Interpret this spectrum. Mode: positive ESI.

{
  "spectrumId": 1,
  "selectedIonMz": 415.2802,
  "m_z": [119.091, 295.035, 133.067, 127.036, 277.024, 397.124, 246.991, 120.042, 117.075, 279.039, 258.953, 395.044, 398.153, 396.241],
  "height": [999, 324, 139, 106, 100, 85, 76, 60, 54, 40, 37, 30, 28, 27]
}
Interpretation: Tentative composition C24H40NaO4+. Some main peaks are unassigned, so the spectrum may be mixed. Eluted at 8.9 min.

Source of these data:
Sample origin: Fungi
Instrument: amaZon X
Preparation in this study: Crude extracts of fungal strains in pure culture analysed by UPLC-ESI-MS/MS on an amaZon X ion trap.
Study design: Crude extracts of many fungal strains isolated from plant root endosphere were profiled by UPLC-ESI-MS/MS for chemotaxonomy. Each run is a different strain in pure culture.
Method: UPLC-ESI-MS/MS, amaZon X
Setting: root endosphere isolate
Material: crude extract of pure fungal culture
Dataset: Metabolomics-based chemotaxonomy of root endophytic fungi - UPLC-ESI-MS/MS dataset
